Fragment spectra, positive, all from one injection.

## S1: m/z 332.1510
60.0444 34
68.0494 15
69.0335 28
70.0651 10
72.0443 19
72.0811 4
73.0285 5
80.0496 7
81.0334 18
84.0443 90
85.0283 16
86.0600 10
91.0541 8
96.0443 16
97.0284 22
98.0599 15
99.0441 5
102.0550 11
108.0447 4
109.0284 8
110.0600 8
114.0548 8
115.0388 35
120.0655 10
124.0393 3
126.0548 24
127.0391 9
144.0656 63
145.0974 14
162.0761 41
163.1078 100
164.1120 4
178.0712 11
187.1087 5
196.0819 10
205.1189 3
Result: Small ions: 162.0761 C6H12NO4+, 144.0656 C6H10NO3+, 115.0388 C5H7O3+, 84.0443 C4H6NO+, 60.0444 C2H6NO+. No confident formula. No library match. RT = 39 s

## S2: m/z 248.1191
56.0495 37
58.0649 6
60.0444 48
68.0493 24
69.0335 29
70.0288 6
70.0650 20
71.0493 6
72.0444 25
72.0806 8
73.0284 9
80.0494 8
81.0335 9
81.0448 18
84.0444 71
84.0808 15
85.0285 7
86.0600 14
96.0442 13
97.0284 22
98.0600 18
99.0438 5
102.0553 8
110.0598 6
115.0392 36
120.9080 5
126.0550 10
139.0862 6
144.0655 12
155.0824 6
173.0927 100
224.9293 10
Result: Small ions: 173.0927 C7H13N2O3+, 81.0448 C4H5N2+, 70.0650 C4H8N+, 68.0493 C4H6N+, 56.0495 C3H6N+. No confident formula. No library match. RT = 40 s

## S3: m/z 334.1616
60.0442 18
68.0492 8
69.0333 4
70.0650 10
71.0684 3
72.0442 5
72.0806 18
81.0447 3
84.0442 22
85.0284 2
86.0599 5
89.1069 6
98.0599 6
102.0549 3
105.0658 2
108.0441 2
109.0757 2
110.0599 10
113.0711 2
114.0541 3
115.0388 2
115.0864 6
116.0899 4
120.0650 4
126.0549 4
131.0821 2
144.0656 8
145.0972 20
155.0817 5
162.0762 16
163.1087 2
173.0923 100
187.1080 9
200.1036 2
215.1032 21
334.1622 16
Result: Tentative composition C13H24N3O7+. RT = 41 s

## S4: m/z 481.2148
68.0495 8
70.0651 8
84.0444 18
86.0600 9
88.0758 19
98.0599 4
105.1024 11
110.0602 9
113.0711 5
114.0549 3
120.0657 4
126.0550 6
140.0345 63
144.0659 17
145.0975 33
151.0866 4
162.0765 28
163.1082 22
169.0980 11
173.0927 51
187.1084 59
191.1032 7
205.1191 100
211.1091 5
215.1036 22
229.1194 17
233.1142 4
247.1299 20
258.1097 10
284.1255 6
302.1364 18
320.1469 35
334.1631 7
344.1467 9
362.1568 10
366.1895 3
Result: Likely formula C18H32N4O11 ([M+H]+, ion C18H33N4O11+). A better scan would help confirm this. RT = 41 s

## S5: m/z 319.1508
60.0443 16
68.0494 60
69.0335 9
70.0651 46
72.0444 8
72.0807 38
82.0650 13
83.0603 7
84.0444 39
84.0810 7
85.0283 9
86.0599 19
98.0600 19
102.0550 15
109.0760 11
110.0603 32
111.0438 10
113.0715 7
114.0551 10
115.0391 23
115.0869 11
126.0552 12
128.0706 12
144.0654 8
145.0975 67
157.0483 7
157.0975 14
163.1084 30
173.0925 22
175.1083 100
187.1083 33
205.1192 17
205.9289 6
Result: Mass differences fit C5H8O4 to 187.1083, C6H10O4 to 173.0925, C6H10O5 to 157.0975. Fragment formulas: 175.1083 C7H15N2O3+, 145.0975 C6H13N2O2+, 70.0651 C4H8N+, 68.0494 C4H6N+. Tentative composition C13H23N2O7+. RT = 41 s.
Ranked candidates for C13H22N2O7 [M+H]+: CNC1C(O)C(N)C2OC3(O)C(=O)CC(C)OC3OC2C1O: 0.17; CNC1C(O)C(N)C(O)C2OC3OC(C)CC(=O)C3(O)OC12: 0.06; CC1OC(O)C(O)C(NC(=O)C2(C)NC(=O)CC2(C)O)C1O: 0.03; none of these: 0.74

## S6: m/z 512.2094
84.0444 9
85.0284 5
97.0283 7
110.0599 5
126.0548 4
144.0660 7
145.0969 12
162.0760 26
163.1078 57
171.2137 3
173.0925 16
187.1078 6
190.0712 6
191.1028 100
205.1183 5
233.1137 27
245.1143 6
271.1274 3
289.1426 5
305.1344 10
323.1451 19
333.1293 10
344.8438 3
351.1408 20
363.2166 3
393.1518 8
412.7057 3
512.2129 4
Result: Candidate ion formulas, none certain: C19H34N3O13+ (97% of fragment height). If right, neutral C19H33N3O13, [M+H]+. Assuming C19H34N3O13+: peaks explained: 233.1137 C9H17N2O5+, 191.1028 C7H15N2O4+, 163.1078 C6H15N2O3+. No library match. RT = 43 s

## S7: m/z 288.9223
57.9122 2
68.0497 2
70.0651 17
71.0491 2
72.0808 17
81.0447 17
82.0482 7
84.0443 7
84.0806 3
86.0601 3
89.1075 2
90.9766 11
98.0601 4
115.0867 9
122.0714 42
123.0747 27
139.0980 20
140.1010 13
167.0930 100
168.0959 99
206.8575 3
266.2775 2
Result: Small ions: 84.0443 C4H6NO+, 81.0447 C4H5N2+, 72.0808 C4H10N+, 70.0651 C4H8N+. No confident formula. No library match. RT = 45 s

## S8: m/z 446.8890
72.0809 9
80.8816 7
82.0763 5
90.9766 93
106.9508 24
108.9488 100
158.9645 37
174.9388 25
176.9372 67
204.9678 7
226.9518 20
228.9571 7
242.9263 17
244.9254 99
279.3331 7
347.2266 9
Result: Likely inorganic or metal-containing ion. RT = 45 s

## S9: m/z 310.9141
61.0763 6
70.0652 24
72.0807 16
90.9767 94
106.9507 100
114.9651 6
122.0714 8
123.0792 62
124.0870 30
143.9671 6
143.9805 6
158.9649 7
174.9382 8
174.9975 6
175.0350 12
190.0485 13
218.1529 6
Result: Small ions: 72.0807 C4H10N+, 70.0652 C4H8N+, 61.0763 C2H9N2+. No confident formula. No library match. RT = 45 s

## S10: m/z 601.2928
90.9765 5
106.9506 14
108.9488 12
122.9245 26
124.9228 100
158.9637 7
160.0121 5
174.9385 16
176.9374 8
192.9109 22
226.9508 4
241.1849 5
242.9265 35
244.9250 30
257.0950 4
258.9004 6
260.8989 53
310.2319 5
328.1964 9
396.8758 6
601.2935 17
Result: The ion is C22H42N8NaO10+. This ion alone may not settle the call. Much of the strong signal is not assigned to this ion. RT = 45 s

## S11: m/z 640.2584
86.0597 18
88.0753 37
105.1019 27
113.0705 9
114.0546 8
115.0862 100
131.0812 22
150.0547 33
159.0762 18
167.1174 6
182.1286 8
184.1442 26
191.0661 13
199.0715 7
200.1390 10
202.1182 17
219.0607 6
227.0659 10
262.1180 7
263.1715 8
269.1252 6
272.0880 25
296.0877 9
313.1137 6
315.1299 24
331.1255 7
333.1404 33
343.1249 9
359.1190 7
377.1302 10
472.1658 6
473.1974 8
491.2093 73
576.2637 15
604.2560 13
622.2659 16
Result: Small ions: 131.0812 C5H11N2O2+, 115.0862 C5H11N2O+, 105.1019 C4H13N2O+, 88.0753 C4H10NO+, 86.0597 C4H8NO+. No confident formula. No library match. RT = 51 s

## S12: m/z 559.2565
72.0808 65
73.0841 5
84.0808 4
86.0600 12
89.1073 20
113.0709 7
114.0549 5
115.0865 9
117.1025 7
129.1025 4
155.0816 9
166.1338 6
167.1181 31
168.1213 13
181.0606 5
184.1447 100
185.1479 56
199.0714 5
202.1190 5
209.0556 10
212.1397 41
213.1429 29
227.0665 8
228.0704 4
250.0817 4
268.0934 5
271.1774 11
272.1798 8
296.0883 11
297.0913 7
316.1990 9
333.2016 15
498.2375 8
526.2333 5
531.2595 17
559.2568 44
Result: Mass differences fit CO to 531.2595. Small ions: 167.1181 C9H15N2O+, 115.0865 C5H11N2O+, 89.1073 C4H13N2+, 86.0600 C4H8NO+, 72.0808 C4H10N+. No confident formula. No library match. RT = 52 s

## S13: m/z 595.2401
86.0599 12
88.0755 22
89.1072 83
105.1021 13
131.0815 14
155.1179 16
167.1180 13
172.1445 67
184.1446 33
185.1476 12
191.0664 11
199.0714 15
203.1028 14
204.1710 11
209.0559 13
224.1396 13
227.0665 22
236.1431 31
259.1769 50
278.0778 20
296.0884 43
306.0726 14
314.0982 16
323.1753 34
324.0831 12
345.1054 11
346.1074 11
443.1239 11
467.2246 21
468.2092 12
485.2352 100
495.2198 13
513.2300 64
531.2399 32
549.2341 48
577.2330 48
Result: Mass differences fit CH2O2 to 549.2341. Small ions: 172.1445 C8H18N3O+, 155.1179 C8H15N2O+, 131.0815 C5H11N2O2+, 89.1072 C4H13N2+, 88.0755 C4H10NO+. No confident formula. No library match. RT = 52 s

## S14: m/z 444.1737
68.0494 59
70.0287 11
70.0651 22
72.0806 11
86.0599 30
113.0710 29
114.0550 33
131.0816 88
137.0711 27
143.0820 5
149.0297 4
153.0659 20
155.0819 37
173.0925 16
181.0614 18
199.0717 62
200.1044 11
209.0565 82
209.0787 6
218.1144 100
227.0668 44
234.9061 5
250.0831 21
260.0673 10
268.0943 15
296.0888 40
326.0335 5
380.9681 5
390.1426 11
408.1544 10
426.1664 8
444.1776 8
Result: Candidate ion formulas, none certain: C17H26N5O9+ (100% of fragment height). If right, neutral C17H25N5O9, [M+H]+. Assuming C17H26N5O9+: assigned ions: 227.0668 C9H11N2O5+, 218.1144 C8H16N3O4+, 209.0565 C9H9N2O4+, 199.0717 C8H11N2O4+, 131.0816 C5H11N2O2+, 68.0494 C4H6N+. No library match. RT = 57 s

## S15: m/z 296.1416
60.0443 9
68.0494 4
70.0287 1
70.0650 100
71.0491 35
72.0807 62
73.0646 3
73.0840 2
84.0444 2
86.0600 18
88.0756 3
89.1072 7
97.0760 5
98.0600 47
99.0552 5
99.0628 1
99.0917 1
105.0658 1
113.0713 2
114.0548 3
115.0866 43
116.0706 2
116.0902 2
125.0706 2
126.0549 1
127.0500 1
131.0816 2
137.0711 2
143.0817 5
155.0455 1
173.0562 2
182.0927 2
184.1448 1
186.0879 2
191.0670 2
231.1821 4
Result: Small ions: 115.0866 C5H11N2O+, 98.0600 C5H8NO+, 72.0807 C4H10N+, 71.0491 C4H7O+, 70.0650 C4H8N+. Candidate ion formulas, none certain: C16H23ClNO2+ (66% of fragment height). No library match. RT = 57 s

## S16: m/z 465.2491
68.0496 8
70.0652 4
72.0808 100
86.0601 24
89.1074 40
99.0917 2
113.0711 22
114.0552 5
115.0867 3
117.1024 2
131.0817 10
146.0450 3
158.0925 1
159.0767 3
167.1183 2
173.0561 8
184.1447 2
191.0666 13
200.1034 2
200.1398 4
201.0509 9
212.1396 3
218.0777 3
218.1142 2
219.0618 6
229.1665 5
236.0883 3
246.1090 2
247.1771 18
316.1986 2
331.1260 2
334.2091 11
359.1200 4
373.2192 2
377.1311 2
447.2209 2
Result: Small ions: 131.0817 C5H11N2O2+, 113.0711 C5H9N2O+, 89.1074 C4H13N2+, 86.0601 C4H8NO+, 72.0808 C4H10N+. No confident formula. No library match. RT = 59 s

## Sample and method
Source: Burkholderia
Acquired on: Orbitrap ID-X
Method: Orbitrap ID-X LC-MS/MS
Extract: XAD resin
Project: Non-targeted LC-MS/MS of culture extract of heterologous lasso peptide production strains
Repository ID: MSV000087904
